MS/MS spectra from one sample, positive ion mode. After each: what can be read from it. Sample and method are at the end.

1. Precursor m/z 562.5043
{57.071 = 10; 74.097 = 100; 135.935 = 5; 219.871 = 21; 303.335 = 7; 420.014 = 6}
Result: Formula candidates: C32H68NO6+, score 0.36. Low-mass fragments fit 74.097 C4H12N+. Eluted at 5.8 min.

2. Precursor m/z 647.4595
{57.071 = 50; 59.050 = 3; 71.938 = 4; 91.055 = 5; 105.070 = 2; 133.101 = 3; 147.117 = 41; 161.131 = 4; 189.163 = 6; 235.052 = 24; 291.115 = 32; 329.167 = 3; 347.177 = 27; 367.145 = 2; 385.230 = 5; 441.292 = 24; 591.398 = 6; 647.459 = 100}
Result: [M+H]+ of C42H63O3P; best candidate, uncertain: Irgafos 168, CC(C)(C)c1ccc(OP(Oc2ccc(C(C)(C)C)cc2C(C)(C)C)Oc2ccc(C(C)(C)C)cc2C(C)(C)C)c(C(C)(C)C)c1. Class: Benzene and substituted derivatives. Confidence 0.51. Eluted at 6.2 min.
Possible structures for C42H63O3P [M+H]+ (probability): Irgafos 168, CC(C)(C)c1ccc(OP(Oc2ccc(C(C)(C)C)cc2C(C)(C)C)Oc2ccc(C(C)(C)C)cc2C(C)(C)C)c(C(C)(C)C)c1, p=0.51 | tris(3,5-ditert-butylphenyl) phosphite, CC(C)(C)c1cc(OP(Oc2cc(C(C)(C)C)cc(C(C)(C)C)c2)Oc2cc(C(C)(C)C)cc(C(C)(C)C)c2)cc(C(C)(C)C)c1, p=0.07 | something else, p=0.42
Peak formulas, by exact mass: 647.459: C42H64O3P+ precursor | 591.398: C38H56O3P+ loss of C4H8 | 347.177: C20H28O3P+ | 291.115: C16H20O3P+ | 235.052: C12H12O3P+ | 189.163: C14H21+ | 147.117: C11H15+ | 133.101: C10H13+ | 105.070: C8H9+ | 91.055: C7H7+ | 57.071: C4H9+

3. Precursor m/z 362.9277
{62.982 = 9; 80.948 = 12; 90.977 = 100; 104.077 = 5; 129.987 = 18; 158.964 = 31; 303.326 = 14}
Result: Likely inorganic or metal-containing ion. Confidence 0.65. Eluted at 6.0 min.

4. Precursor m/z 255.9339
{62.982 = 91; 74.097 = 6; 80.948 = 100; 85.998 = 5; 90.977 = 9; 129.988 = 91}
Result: Likely inorganic or metal-containing ion. Confidence 0.80. Eluted at 6.0 min.

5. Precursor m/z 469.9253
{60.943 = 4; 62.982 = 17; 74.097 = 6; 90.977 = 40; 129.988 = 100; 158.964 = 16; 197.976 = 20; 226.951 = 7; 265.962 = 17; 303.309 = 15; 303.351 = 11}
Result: Likely inorganic or metal-containing ion. Confidence 0.80. Eluted at 6.1 min.

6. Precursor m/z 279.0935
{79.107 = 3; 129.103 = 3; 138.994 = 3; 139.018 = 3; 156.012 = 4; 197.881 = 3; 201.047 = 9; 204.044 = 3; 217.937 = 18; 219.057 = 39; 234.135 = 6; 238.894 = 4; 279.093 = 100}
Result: Composition C18H16OP+; not identified further. A better scan would help confirm this. Eluted at 6.0 min.

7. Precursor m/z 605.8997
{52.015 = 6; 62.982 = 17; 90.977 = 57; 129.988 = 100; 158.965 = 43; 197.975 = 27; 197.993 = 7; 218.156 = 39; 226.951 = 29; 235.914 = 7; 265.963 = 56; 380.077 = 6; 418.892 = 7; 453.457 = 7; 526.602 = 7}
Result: Likely inorganic or metal-containing ion. Confidence 0.80. Eluted at 6.3 min.

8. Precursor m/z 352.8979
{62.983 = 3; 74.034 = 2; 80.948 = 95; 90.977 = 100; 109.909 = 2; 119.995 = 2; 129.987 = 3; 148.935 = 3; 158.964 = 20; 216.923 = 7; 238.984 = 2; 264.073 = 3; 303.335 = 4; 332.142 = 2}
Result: Likely inorganic or metal-containing ion. Confidence 0.80. Eluted at 6.2 min.

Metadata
Run type: pooled QC
Project: ChemProp2-Xenobiotic Metabolism
